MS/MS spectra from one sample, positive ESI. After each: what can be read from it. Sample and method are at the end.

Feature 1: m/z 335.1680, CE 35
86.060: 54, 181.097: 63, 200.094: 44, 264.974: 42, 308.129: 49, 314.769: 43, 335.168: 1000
Likely formula C14H24N4O4 ([M+Na]+, ion C14H24N4NaO4+). This ion alone may not settle the call. Retention 188 s.
Peak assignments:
  86.060 C4H8NO+
  181.097 C9H13N2O2+
  200.094 C12H12N2O+•
  335.168 precursor

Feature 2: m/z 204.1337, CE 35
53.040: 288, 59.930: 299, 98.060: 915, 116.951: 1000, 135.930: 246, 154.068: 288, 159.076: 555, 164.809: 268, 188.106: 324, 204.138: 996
Losses from the precursor: C2H7N to 159.076. No confident formula. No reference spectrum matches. Retention 188 s.

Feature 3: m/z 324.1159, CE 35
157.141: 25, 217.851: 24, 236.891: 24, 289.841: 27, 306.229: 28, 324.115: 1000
The ion is C12H19N3NaO6+. This ion alone may not settle the call. Retention 191 s.

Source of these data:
Sample origin: Homo sapiens
Acquired on: Obitrap ID-X Tribrid
Decomposition stage: Skeletonised
Time: 790 days post-mortem
Clinical group: deceased body donor
Material: tibial bone
Method: HILIC, positive ESI, metabolomics
Title: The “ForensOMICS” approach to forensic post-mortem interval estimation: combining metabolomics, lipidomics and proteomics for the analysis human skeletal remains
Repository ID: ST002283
